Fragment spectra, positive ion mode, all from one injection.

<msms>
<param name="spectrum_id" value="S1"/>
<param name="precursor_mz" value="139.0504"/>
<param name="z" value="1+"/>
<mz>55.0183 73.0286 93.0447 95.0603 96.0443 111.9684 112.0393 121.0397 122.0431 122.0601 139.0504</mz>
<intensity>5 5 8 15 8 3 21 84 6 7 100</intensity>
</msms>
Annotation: [M+H]+ of C6H6N2O2, probably Urocanic acid, O=C(O)C=Cc1cnc[nH]1. Class: Azoles. Elutes at 0.3 min.
Peak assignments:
- 139.0504 = precursor
- 121.0397 = C6H5N2O+ (loss of H2O)
- 112.0393 = C5H6NO2+ (loss of HCN)
- 96.0443 = C5H6NO+ (loss of HNCO)
- 95.0603 = C5H7N2+ (loss of CO2)
- 93.0447 = C5H5N2+ (loss of CH2O2)
- 73.0286 = C3H5O2+ (loss of C3H2N2)
- 55.0183 = C3H3O+ (loss of C3H4N2O)
Chance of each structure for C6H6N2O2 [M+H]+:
- Urocanic acid, O=C(O)C=Cc1cnc[nH]1, p=87%
- not listed, p=13%

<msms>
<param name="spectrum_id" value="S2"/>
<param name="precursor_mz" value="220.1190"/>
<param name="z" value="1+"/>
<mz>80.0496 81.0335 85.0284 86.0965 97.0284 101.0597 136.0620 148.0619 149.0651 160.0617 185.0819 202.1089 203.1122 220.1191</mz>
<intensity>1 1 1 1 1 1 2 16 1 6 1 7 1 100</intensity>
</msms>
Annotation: [M+H]+ of C10H13N5O, probably Zeatin, CC(=CCNc1nc[nH]c2ncnc1-2)CO. Class: Imidazopyrimidines. Elutes at 0.3 min.
Peak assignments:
- 220.1191 = precursor
- 202.1089 = C10H12N5+ (loss of H2O)
- 185.0819 = C10H9N4+ (loss of H2O + NH3)
- 160.0617 = C7H6N5+ (loss of C3H8O)
- 148.0619 = C6H6N5+ (loss of C4H8O)
- 136.0620 = C5H6N5+ protonated adenine
- 80.0496 = C5H6N+
Chance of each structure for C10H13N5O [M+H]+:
- Zeatin, CC(=CCNc1nc[nH]c2ncnc1-2)CO, p=89%
- not listed, p=11%

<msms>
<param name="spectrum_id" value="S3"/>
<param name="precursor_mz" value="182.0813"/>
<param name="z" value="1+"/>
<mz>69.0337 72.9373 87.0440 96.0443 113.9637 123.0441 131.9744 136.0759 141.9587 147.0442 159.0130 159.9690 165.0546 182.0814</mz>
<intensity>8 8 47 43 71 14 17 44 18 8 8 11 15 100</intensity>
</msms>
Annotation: [M+H]+ of C9H11NO3; best candidate, uncertain: Tyrosine, NC(Cc1ccc(O)cc1)C(=O)O. Elutes at 0.3 min.
Peak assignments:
- 182.0814 = precursor
- 165.0546 = C9H9O3+ (loss of NH3)
- 147.0442 = C9H7O2+ (loss of H2O + NH3)
- 136.0759 = C8H10NO+ (loss of CH2O2)
- 123.0441 = C7H7O2+ (loss of C2H5NO)
- 96.0443 = C5H6NO+ (loss of C4H6O2)
- 87.0440 = C4H7O2+ (loss of C5H5NO)
- 69.0337 = C4H5O+
Chance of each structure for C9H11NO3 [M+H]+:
- Tyrosine, NC(Cc1ccc(O)cc1)C(=O)O, p=66%
- not listed, p=34%

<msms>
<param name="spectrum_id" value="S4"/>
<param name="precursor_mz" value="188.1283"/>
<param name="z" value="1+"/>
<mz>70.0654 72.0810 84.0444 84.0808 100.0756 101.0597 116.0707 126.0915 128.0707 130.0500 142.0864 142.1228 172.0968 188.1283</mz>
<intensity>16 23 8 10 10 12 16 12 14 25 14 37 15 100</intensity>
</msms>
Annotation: Likely formula C9H17NO3 ([M+H]+, ion C9H18NO3+). Elutes at 0.3 min.
Peak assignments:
- 188.1283 = precursor
- 172.0968 = C8H14NO3+ (loss of CH4)
- 142.1228 = C8H16NO+ (loss of CH2O2)
- 142.0864 = C7H12NO2+ (loss of C2H6O)
- 130.0500 = C5H8NO3+ (loss of C4H10)
- 128.0707 = C6H10NO2+ (loss of C3H8O)
- 126.0915 = C7H12NO+ (loss of C2H6O2)
- 116.0707 = C5H10NO2+ (loss of C4H8O)
- 101.0597 = C5H9O2+ (loss of C4H9NO)
- 100.0756 = C5H10NO+ (loss of C4H8O2)
- 84.0808 = C5H10N+
- 84.0444 = C4H6NO+
- 72.0810 = C4H10N+
- 70.0654 = C4H8N+

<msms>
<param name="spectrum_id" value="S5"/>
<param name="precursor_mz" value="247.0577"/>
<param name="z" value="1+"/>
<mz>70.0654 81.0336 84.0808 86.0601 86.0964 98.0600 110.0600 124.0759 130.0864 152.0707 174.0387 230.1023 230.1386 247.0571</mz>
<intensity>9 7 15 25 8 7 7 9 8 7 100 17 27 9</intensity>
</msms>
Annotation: Fragments with one fitting formula: 130.0864 C6H12NO2+, 110.0600 C6H8NO+, 98.0600 C5H8NO+, 86.0964 C5H12N+, 86.0601 C4H8NO+, 84.0808 C5H10N+, 81.0336 C5H5O+, 70.0654 C4H8N+. Commonly read as 84.0808 (lysine or pipecolate immonium), though other structures fit. No formula scored well. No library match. Elutes at 0.3 min.

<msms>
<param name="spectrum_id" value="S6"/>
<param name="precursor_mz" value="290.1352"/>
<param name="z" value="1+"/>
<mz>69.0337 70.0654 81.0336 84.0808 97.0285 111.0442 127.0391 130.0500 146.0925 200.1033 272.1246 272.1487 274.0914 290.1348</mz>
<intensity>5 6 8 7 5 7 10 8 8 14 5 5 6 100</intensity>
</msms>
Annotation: Tentative composition C11H20N3O6+. This scan alone may not settle the call. Elutes at 0.3 min.
Peak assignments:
- 290.1348 = precursor
- 272.1246 = C11H18N3O5+ (loss of H2O)
- 200.1033 = C8H14N3O3+ (loss of C3H6O3)
- 146.0925 = C5H12N3O2+
- 130.0500 = C5H8NO3+
- 127.0391 = C6H7O3+
- 111.0442 = C6H7O2+
- 97.0285 = C5H5O2+
- 84.0808 = C5H10N+
- 81.0336 = C5H5O+
- 70.0654 = C4H8N+
- 69.0337 = C4H5O+

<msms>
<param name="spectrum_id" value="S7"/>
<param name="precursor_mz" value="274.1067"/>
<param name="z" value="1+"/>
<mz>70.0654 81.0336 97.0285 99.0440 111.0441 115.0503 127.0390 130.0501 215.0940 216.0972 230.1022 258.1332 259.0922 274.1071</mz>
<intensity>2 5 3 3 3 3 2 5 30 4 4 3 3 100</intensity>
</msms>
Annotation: Tentative composition C15H16NO4+. This scan alone may not settle the call. Elutes at 0.4 min.
Peak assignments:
- 274.1071 = precursor
- 215.0940 = C13H13NO2+•
- 130.0501 = C5H8NO3+
- 127.0390 = C6H7O3+
- 111.0441 = C6H7O2+
- 99.0440 = C5H7O2+
- 97.0285 = C5H5O2+
- 81.0336 = C5H5O+
- 70.0654 = C4H8N+

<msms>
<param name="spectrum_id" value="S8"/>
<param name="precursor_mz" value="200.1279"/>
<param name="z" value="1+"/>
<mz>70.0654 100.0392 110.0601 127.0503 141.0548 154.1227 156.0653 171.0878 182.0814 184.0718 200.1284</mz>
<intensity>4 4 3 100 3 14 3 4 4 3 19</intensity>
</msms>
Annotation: Tentative composition C10H18NO3+. Much of the strong signal is not assigned to this ion. Elutes at 0.4 min.

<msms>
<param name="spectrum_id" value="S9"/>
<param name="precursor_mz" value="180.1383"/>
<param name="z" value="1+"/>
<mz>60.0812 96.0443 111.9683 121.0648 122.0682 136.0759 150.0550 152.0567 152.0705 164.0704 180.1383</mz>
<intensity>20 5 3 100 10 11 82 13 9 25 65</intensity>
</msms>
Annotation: [M]+ of C11H18NO, probably Candicine, C[N+](C)(C)CCc1ccc(O)cc1. Class: Benzene and substituted derivatives. Elutes at 0.4 min.
Peak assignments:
- 180.1383 = precursor
- 136.0759 = C8H10NO+ (loss of C3H8)
- 121.0648 = C8H9O+ (loss of C3H9N)
- 96.0443 = C5H6NO+ (loss of C6H12)
- 60.0812 = C3H10N+ protonated trimethylamine
Chance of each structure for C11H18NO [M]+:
- Candicine, C[N+](C)(C)CCc1ccc(O)cc1, p=77%
- not listed, p=23%

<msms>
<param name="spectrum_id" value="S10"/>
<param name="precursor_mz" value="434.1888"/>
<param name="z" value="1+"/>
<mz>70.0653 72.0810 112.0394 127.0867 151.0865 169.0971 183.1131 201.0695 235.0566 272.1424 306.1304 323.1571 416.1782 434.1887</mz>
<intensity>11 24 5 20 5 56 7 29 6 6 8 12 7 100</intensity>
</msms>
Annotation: Likely formula C17H31N5O4S2 ([M+H]+, ion C17H32N5O4S2+). Class: Carboxylic acids and derivatives. Elutes at 0.4 min.
Peak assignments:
- 434.1887 = precursor
- 416.1782 = C17H30N5O3S2+ (loss of H2O)
- 323.1571 = C12H27N4O2S2+
- 306.1304 = C12H24N3O2S2+
- 272.1424 = C12H22N3O2S+
- 235.0566 = C8H15N2O2S2+
- 183.1131 = C9H15N2O2+
- 169.0971 = C8H13N2O2+
- 151.0865 = C8H11N2O+
- 127.0867 = C6H11N2O+
- 112.0394 = C5H6NO2+
- 72.0810 = C4H10N+
- 70.0653 = C4H8N+

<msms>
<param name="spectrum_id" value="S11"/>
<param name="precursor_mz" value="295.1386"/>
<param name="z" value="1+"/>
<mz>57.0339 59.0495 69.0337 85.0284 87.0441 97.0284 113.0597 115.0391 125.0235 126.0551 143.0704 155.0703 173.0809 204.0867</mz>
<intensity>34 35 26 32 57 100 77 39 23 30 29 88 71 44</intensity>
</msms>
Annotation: Likely formula C12H22O8 ([M+H]+, ion C12H23O8+). Elutes at 0.4 min.
Peak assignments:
- 173.0809 = C8H13O4+
- 155.0703 = C8H11O3+
- 143.0704 = C7H11O3+
- 125.0235 = C6H5O3+
- 115.0391 = C5H7O3+
- 113.0597 = C6H9O2+
- 97.0284 = C5H5O2+
- 87.0441 = C4H7O2+
- 85.0284 = C4H5O2+
- 69.0337 = C4H5O+
- 59.0495 = C3H7O+
- 57.0339 = C3H5O+

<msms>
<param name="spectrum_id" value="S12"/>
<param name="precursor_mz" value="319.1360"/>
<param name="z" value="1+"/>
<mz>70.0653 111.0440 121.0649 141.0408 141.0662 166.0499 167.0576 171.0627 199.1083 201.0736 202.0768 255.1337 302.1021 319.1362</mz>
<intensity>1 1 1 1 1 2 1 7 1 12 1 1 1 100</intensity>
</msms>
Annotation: Tentative composition C12H24NaO8+. Elutes at 0.4 min.
Peak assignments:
- 319.1362 = precursor
- 201.0736 = C7H14NaO5+
- 171.0627 = C6H12NaO4+
- 121.0649 = C8H9O+
- 111.0440 = C6H7O2+

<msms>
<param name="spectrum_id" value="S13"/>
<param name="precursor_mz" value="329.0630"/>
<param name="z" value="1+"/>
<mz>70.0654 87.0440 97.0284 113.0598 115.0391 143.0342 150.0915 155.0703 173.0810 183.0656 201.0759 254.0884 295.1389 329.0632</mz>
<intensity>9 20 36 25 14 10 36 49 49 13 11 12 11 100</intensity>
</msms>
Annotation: Fragments with one fitting formula: 173.0810 C8H13O4+, 155.0703 C8H11O3+, 150.0915 C9H12NO+, 143.0342 C6H7O4+, 115.0391 C5H7O3+, 113.0598 C6H9O2+, 97.0284 C5H5O2+, 87.0440 C4H7O2+, 70.0654 C4H8N+. Commonly read as 70.0654 (proline immonium), though other structures fit. No formula scored well. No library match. Elutes at 0.4 min.

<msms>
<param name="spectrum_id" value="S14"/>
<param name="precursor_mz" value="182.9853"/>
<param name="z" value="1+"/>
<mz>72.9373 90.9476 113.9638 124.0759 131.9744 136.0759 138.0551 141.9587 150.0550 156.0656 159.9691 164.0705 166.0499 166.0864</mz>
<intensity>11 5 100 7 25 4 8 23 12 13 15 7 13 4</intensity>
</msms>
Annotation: Likely inorganic or metal-containing ion. Elutes at 0.5 min.

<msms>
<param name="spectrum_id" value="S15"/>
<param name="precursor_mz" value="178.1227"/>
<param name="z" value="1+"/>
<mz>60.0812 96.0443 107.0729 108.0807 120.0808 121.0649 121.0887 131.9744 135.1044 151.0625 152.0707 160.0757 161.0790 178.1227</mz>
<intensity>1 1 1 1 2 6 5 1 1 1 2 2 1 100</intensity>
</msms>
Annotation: Likely formula C11H15NO ([M+H]+, ion C11H16NO+). Elutes at 0.5 min.
Peak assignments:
- 178.1227 = precursor
- 135.1044 = C9H13N+•
- 121.0887 = C8H11N+•
- 121.0649 = C8H9O+ (loss of C3H7N)
- 120.0808 = C8H10N+ (loss of C3H6O)
- 108.0807 = C7H10N+ (loss of C4H6O)
- 107.0729 = C7H9N+•
- 96.0443 = C5H6NO+ (loss of C6H10)
- 60.0812 = C3H10N+

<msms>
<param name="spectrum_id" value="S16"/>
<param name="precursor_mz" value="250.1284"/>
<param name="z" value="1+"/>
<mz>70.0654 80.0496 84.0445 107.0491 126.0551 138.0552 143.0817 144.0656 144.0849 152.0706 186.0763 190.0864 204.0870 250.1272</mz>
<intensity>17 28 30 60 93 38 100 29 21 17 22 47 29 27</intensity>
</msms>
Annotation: Tentative composition C10H20NO6+. Elutes at 0.5 min.
Peak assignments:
- 250.1272 = precursor
- 204.0870 = C8H14NO5+ (loss of C2H6O)
- 186.0763 = C8H12NO4+ (loss of C2H8O2)
- 152.0706 = C8H10NO2+ (loss of C2H10O4)
- 144.0656 = C6H10NO3+
- 138.0552 = C7H8NO2+
- 126.0551 = C6H8NO2+
- 107.0491 = C7H7O+
- 84.0445 = C4H6NO+
- 80.0496 = C5H6N+
- 70.0654 = C4H8N+
Chance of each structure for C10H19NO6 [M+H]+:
- CCOC1OC(CO)C(O)C(O)C1NC(C)=O, p=14%
- COC1OC(CO)C(O)C(OC)C1NC(C)=O, p=8%
- COCC1OC(O)C(NC(C)=O)C(OC)C1O, p=6%
- CC(C)C(=O)NC(C=O)C(O)C(O)C(O)CO, p=4%
- not listed, p=68%

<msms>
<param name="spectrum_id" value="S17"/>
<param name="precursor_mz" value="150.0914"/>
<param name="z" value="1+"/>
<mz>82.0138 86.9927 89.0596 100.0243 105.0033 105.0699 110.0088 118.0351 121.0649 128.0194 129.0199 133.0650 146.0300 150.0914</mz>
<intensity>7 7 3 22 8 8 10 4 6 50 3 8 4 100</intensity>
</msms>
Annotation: Tentative composition C9H12NO+. This scan alone may not settle the call. Elutes at 0.5 min.

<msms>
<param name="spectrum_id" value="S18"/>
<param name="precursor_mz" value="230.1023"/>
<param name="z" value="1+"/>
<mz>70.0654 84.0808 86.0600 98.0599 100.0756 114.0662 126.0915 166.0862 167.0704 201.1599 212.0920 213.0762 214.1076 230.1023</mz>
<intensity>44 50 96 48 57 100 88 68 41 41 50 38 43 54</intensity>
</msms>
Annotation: Tentative composition C10H16NO5+. Elutes at 0.5 min.
Peak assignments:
- 230.1023 = precursor
- 213.0762 = C10H13O5+ (loss of NH3)
- 212.0920 = C10H14NO4+ (loss of H2O)
- 167.0704 = C9H11O3+ (loss of CH5NO2)
- 166.0862 = C9H12NO2+ (loss of CH2O2 + H2O)
- 126.0915 = C7H12NO+
- 100.0756 = C5H10NO+
- 98.0599 = C5H8NO+
- 86.0600 = C4H8NO+
- 84.0808 = C5H10N+
- 70.0654 = C4H8N+

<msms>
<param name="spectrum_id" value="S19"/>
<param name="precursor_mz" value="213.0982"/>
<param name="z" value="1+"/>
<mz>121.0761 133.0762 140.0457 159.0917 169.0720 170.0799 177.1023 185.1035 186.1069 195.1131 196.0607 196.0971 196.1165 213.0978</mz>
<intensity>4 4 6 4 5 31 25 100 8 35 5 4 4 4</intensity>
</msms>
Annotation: Tentative composition C8H13N4O3+. Elutes at 0.5 min.
Peak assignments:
- 213.0978 = precursor
- 185.1035 = C7H13N4O2+ (loss of CO)
- 170.0799 = C6H10N4O2+•
- 169.0720 = C6H9N4O2+ (loss of C2H4O)
- 140.0457 = C5H6N3O2+ (loss of C3H7NO)
- 121.0761 = C7H9N2+ (loss of CH4N2O3)
Chance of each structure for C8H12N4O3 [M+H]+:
- CN(C=O)c1c(N)n(C)c(=O)n(C)c1=O, p=39%
- not listed, p=61%

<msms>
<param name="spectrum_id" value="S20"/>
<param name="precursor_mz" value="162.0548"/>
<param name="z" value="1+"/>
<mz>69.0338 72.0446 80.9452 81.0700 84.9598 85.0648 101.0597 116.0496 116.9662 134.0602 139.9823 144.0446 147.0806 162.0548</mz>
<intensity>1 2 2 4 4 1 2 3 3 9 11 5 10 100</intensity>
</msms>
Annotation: Likely formula C9H7NO2 ([M+H]+, ion C9H8NO2+). Elutes at 0.5 min.

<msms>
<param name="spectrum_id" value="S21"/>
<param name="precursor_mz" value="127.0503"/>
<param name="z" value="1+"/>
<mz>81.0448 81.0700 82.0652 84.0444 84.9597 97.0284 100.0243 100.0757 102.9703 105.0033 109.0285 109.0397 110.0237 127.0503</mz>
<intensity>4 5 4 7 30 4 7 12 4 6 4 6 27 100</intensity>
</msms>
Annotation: [M+H]+ of C5H6N2O2, probably Thymine, Cc1cnc(O)nc1O. Elutes at 0.5 min.

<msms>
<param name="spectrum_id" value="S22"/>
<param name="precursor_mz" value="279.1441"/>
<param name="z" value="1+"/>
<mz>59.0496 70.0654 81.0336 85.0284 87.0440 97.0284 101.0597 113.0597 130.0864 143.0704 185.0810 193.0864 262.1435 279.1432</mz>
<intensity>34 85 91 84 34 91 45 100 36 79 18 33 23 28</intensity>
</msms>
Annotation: Fragments with one fitting formula: 143.0704 C7H11O3+, 130.0864 C6H12NO2+, 113.0597 C6H9O2+, 101.0597 C5H9O2+, 87.0440 C4H7O2+, 85.0284 C4H5O2+, 70.0654 C4H8N+, 59.0496 C3H7O+. Commonly read as 70.0654 (proline immonium), though other structures fit. No formula scored well. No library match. Elutes at 0.5 min.

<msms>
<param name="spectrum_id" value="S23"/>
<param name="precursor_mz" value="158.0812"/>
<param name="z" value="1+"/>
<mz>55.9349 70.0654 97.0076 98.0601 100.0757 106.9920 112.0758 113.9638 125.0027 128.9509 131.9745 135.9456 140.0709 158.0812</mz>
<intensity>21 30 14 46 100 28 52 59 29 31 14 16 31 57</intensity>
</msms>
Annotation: Likely formula C7H11NO3 ([M+H]+, ion C7H12NO3+). Elutes at 0.5 min.
Peak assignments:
- 158.0812 = precursor
- 140.0709 = C7H10NO2+ (loss of H2O)
- 112.0758 = C6H10NO+ (loss of CH2O2)
- 100.0757 = C5H10NO+ (loss of C2H2O2)
- 98.0601 = C5H8NO+ (loss of C2H4O2)
- 70.0654 = C4H8N+ (loss of C3H4O3)
Chance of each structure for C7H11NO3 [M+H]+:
- N-acetylproline, CC(=O)N1CCCC1C(=O)O, p=14%
- not listed, p=86%

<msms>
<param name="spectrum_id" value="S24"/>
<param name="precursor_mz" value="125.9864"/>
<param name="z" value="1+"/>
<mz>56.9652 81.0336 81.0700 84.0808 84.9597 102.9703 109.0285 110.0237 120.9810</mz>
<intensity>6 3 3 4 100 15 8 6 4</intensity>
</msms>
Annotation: Probably not a sample metabolite as such: calcium adduct ion, CaC3H4NO2+. Elutes at 0.5 min.

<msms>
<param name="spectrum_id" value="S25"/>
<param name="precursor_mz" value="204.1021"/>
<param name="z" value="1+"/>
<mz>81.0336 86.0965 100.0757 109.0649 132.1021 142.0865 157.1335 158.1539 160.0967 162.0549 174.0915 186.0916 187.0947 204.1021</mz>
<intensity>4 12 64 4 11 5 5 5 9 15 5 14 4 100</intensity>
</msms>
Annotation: Tentative composition C12H14NO2+. This scan alone may not settle the call. Elutes at 0.6 min.
Peak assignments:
- 204.1021 = precursor
- 186.0916 = C12H12NO+ (loss of H2O)
- 174.0915 = C11H12NO+ (loss of CH2O)
- 162.0549 = C9H8NO2+ (loss of C3H6)
- 109.0649 = C7H9O+ (loss of C5H5NO)
- 100.0757 = C5H10NO+
- 81.0336 = C5H5O+

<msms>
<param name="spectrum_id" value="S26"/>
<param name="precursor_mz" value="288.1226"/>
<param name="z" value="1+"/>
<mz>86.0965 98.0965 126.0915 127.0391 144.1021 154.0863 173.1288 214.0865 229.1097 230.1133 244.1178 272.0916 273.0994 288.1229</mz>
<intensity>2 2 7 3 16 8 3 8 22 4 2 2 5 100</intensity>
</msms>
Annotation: Tentative composition C16H18NO4+. Elutes at 0.6 min.
Peak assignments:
- 288.1229 = precursor
- 273.0994 = C15H15NO4+•
- 272.0916 = C15H14NO4+ (loss of CH4)
- 229.1097 = C14H15NO2+•
- 214.0865 = C13H12NO2+ (loss of C3H6O2)
- 154.0863 = C8H12NO2+
- 127.0391 = C6H7O3+
- 126.0915 = C7H12NO+
- 98.0965 = C6H12N+
- 86.0965 = C5H12N+

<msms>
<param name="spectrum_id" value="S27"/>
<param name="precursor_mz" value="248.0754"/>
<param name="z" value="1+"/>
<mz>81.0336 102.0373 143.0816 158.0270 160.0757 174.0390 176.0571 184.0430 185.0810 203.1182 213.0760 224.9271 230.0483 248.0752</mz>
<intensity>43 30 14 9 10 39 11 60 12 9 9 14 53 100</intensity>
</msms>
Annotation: Composition C8H11N5NaO3+; not identified further. Another ion of the same compound would help confirm this. Elutes at 0.6 min.

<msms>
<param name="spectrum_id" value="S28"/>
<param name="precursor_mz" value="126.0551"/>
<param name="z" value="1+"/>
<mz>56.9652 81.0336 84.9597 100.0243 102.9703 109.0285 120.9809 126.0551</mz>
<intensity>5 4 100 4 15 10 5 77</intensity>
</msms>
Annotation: Composition C6H8NO2+; not identified further. Much of the strong signal is not assigned to this ion. Elutes at 0.6 min.

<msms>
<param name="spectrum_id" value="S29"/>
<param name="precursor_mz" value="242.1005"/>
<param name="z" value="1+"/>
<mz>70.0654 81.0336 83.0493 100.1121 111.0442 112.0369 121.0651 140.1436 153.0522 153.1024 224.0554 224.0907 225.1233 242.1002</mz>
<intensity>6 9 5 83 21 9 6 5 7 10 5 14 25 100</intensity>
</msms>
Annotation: [M+Na]+ of C9H17NO5; best candidate, uncertain: pantothenic acid, CC(C)(CO)C(O)C(=O)NCCC(=O)O. Elutes at 0.6 min.
Peak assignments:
- 242.1002 = precursor
- 153.0522 = C6H10NaO3+ (loss of C3H7NO2)
- 121.0651 = C8H9O+
- 112.0369 = C3H7NNaO2+
- 111.0442 = C6H7O2+
- 100.1121 = C6H14N+
- 83.0493 = C5H7O+
- 81.0336 = C5H5O+
- 70.0654 = C4H8N+
Chance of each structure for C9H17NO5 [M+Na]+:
- pantothenic acid, CC(C)(CO)C(O)C(=O)NCCC(=O)O, p=62%
- not listed, p=38%

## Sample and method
Organism: Homo sapiens
Instrument: Q Exactive
Material: stool
Clinical group: schizophrenia
Method: positive mode, Q Exactive
Project: Schizophrenia and aging study
Tags: Metabolomics, Stool, LC/MS
